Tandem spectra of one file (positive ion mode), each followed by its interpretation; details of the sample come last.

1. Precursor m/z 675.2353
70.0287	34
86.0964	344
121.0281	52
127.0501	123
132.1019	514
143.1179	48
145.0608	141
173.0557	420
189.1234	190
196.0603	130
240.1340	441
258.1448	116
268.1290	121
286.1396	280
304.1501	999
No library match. Candidate ion formulas, none certain: C27H39N4O16+ (100% of fragment height). Low-mass fragments fit 173.0557 C6H9N2O4+, 145.0608 C5H9N2O3+, 132.1019 C6H14NO2+, 127.0501 C5H7N2O2+, 86.0964 C5H12N+. Commonly read as 86.0964 (leucine or isoleucine immonium), though other structures fit. Retention 8.2 min.

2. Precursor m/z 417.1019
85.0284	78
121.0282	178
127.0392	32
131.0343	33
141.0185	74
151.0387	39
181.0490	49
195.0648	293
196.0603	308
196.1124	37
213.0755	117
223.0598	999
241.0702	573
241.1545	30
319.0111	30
C17H21O12+; most likely C17H20O12 as [M+H]+. No structure assigned. Retention 8.2 min.
Peak assignments: m/z 241.0702 C11H13O6+; m/z 223.0598 C11H11O5+; m/z 213.0755 C10H13O5+; m/z 195.0648 C10H11O4+; m/z 181.0490 C9H9O4+; m/z 141.0185 C6H5O4+; m/z 121.0282 C7H5O2+; m/z 85.0284 C4H5O2+
Possible structures for C17H20O12 [M+H]+ (probability): COc1c(O)c(CCC(=O)OC2OC(C(=O)O)C(O)C(O)C2O)cc2c1OCO2 0.10; not listed 0.90

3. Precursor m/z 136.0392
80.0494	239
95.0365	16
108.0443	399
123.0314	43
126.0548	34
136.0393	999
Likely 5-Aminosalicylic acid, Nc1ccc(O)c(C(=O)O)c1 (C7H7NO3, [M+H-H2O]+). Class: Benzene and substituted derivatives. Retention 8.2 min.
Peak assignments: m/z 136.0393 precursor; m/z 123.0314 C6H5NO2+•; m/z 108.0443 C6H6NO+ (loss of CO); m/z 80.0494 C5H6N+ (loss of C2O2)
Possible structures for C7H7NO3 [M+H-H2O]+ (probability): 5-Aminosalicylic acid, Nc1ccc(O)c(C(=O)O)c1 0.75; not listed 0.25

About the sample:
Source: Homo sapiens
Method: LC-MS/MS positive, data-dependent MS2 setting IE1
Material: urine
Treatment: nonsmokers
Data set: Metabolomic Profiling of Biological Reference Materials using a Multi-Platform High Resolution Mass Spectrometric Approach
Tags: Metabolomics, Biofluid
